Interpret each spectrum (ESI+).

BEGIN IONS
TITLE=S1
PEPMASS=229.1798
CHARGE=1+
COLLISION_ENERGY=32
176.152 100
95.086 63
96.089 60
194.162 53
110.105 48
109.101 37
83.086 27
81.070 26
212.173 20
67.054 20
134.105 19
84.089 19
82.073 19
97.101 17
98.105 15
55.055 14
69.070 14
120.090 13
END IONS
C13H25O3+; most likely C13H24O3 as [M+H]+. No structure assigned. Some main peaks are unassigned, so the spectrum may be mixed. The spectrum may be mixed. Retention time: 712 s.

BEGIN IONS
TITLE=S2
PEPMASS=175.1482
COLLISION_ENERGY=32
175.148 100 C13H19+ precursor
161.010 26
133.101 22 C10H13+ (C3H6 lost)
119.086 16 C9H11+ (C4H8 lost)
98.960 13
147.117 11 C11H15+ (C2H4 lost)
105.070 8 C8H9+ (C5H10 lost)
93.070 8 C7H9+ (C6H10 lost)
81.070 7 C6H9+ (C7H10 lost)
95.086 7 C7H11+ (C6H8 lost)
91.054 5 C7H7+ (C6H12 lost)
107.086 5 C8H11+ (C5H8 lost)
160.965 3
142.949 3
79.054 3 C6H7+ (C7H12 lost)
132.979 3
84.960 3
67.054 2 C5H7+
END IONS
Ion formula C13H19+; adduct and structure open. This scan alone may not settle the call. The spectrum may be mixed. Retention time: 712 s.

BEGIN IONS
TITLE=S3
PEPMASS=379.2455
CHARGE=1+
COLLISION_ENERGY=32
379.246 100 C20H36NaO5+ precursor
361.236 8 C20H34NaO4+ (H2O lost)
284.152 1
286.145 1
330.950 1
END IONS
Best ion formula, uncertain: C20H36NaO5+. This scan alone may not settle the call. Retention time: 713 s.

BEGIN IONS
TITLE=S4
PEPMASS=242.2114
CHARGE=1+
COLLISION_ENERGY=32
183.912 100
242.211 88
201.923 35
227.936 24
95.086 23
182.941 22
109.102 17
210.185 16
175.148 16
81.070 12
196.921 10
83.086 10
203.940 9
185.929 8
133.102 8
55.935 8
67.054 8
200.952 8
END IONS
Ion formula C14H28NO2+; adduct and structure open. This scan alone may not settle the call. Some main peaks are unassigned, so the spectrum may be mixed. The spectrum may be mixed. Retention time: 713 s.

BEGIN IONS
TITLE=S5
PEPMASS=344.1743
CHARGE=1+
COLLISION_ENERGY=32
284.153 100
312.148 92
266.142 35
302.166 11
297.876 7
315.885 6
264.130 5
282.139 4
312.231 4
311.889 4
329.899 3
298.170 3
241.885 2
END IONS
Precursor loses CH4O to 312.148, C2H4O2 to 284.153. Retention time: 714 s.

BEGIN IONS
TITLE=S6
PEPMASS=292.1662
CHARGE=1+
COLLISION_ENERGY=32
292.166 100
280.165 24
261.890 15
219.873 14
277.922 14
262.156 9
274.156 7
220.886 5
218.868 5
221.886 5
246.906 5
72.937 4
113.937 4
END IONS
Precursor loses H2O to 274.156, CH2O to 262.156. Retention time: 714 s.

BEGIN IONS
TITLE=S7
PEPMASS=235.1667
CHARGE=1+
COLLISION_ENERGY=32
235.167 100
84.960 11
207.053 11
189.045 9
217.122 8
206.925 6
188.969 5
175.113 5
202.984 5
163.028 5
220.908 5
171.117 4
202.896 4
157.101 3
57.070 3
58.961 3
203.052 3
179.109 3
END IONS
Fragments with one fitting formula: 57.070 C4H9+. The spectrum may be mixed. Retention time: 715 s.

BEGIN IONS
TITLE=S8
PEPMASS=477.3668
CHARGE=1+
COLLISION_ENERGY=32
250.178 100 C13H25NNaO2+
463.741 18
52.037 18
53.050 17
80.948 16
END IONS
C26H50N2NaO4+; most likely C13H25NO2 as [2M+Na]+. No structure assigned. This ion alone may not settle the call. Retention time: 715 s.

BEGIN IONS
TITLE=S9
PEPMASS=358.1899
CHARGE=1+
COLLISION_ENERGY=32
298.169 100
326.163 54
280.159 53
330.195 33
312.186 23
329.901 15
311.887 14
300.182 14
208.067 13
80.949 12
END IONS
Precursor loses CO to 330.195, CH4O to 326.163, C2H4O2 to 298.169. Retention time: 715 s.

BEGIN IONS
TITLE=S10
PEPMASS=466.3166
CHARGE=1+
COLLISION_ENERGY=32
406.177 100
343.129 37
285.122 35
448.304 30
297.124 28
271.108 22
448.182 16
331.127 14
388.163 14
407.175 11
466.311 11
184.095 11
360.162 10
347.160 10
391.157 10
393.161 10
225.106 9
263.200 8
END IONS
Ion formula C26H44NO6+; adduct and structure open. This scan alone may not settle the call. Retention time: 715 s.

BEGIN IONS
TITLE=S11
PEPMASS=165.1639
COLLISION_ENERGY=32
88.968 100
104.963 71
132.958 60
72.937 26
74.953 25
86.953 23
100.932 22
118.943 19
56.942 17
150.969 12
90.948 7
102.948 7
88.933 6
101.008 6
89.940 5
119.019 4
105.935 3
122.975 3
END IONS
Ion formula C12H21+; adduct and structure open. This ion alone may not settle the call. Some main peaks are unassigned, so the spectrum may be mixed. The spectrum may be mixed. Retention time: 715 s.

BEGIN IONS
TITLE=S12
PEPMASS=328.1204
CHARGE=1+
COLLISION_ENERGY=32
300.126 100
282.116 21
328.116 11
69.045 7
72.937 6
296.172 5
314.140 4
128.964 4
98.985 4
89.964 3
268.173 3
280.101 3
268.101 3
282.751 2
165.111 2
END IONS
Formula candidates: C15H22NO5S+ (score 0.10, explains 52%). Precursor loses CO to 300.126. Fragments with one fitting formula: 69.045 C3H5N2+. Retention time: 716 s.

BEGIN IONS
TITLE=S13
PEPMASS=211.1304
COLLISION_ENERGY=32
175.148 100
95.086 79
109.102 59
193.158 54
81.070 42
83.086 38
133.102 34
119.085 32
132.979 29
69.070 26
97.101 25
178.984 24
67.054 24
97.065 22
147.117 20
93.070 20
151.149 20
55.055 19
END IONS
Fragments with one fitting formula: 97.101 C7H13+, 83.086 C6H11+, 69.070 C5H9+, 55.055 C4H7+. The spectrum may be mixed. Retention time: 716 s.

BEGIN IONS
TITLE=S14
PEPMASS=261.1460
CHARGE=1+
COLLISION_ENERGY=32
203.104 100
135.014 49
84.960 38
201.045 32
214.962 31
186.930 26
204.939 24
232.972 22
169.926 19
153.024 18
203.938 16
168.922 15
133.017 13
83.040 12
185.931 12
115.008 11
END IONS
Best ion formula, uncertain: C14H22NaO3+. This ion alone may not settle the call. The spectrum may be mixed. Retention time: 717 s.

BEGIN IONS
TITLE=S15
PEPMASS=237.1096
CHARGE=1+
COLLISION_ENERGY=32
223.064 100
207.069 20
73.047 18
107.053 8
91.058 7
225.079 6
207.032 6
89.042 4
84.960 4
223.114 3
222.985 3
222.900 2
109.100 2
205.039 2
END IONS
Likely siloxane background ion. The spectrum may be mixed. Retention time: 717 s.

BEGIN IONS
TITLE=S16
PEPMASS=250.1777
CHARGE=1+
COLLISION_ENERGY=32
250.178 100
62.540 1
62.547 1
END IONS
Ion formula C13H25NNaO2+; adduct and structure open. This ion alone may not settle the call. Retention time: 718 s.

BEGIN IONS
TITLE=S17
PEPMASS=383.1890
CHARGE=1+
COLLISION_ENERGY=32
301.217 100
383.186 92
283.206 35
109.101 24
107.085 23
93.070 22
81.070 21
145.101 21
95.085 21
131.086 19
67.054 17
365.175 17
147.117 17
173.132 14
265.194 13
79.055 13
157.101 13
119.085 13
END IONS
Formula candidates: C20H31O5S+ (score 0.37, explains 79%). Fragments with one fitting formula: 173.132 C13H17+, 157.101 C12H13+, 147.117 C11H15+, 145.101 C11H13+, 131.086 C10H11+, 109.101 C8H13+, 107.085 C8H11+, 95.085 C7H11+, 93.070 C7H9+, 81.070 C6H9+, 67.054 C5H7+. Retention time: 718 s.

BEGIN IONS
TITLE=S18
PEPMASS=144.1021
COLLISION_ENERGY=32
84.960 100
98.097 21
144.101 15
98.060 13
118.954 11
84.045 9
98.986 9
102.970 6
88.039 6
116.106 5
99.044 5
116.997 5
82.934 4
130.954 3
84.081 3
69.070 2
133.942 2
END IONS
Ion formula C7H14NO2+; adduct and structure open. Some main peaks are unassigned, so the spectrum may be mixed. Retention time: 719 s.

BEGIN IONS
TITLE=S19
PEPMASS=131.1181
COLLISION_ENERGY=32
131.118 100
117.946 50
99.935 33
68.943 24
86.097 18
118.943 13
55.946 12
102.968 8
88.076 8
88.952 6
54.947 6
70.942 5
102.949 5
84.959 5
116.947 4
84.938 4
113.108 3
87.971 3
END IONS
Likely inorganic or metal-containing ion. The spectrum may be mixed. Retention time: 719 s.

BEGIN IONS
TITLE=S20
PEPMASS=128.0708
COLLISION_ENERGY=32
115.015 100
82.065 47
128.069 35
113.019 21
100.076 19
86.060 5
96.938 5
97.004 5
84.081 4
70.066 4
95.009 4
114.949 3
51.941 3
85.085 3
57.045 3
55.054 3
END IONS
Ion formula C6H10NO2+; adduct and structure open. Retention time: 719 s.

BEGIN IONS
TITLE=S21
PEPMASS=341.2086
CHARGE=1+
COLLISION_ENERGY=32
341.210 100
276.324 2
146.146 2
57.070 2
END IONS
Ion formula C20H30NaO3+; adduct and structure open. This ion alone may not settle the call. Retention time: 720 s.

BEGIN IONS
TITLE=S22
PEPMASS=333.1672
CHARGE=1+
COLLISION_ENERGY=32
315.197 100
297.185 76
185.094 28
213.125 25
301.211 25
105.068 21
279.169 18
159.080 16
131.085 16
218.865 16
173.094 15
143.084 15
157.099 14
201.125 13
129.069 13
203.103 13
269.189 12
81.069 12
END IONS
No confident match or formula. The spectrum may be mixed. Retention time: 720 s.

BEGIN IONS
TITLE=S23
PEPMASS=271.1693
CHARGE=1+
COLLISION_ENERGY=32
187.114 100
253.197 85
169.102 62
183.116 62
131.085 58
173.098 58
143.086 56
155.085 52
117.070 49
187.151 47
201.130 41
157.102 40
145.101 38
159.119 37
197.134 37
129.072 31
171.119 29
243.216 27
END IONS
Ion formula C18H23O2+; adduct and structure open. This scan alone may not settle the call. The spectrum may be mixed. Retention time: 720 s.

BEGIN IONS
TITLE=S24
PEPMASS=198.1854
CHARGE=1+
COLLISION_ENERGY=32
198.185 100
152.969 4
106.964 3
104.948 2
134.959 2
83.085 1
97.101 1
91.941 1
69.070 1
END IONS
Best ion formula, uncertain: C12H24NO+. Retention time: 721 s.

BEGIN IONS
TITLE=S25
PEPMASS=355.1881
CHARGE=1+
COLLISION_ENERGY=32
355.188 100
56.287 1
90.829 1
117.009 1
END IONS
Best ion formula, uncertain: C20H28NaO4+. This scan alone may not settle the call. Retention time: 721 s.

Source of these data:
Organism: Homo sapiens
Instrument: Thermo Q Exactive HF-X Orbitrap
Clinical group: low semen quality
Birth outcome: Live birth
Material: seminal plasma
Run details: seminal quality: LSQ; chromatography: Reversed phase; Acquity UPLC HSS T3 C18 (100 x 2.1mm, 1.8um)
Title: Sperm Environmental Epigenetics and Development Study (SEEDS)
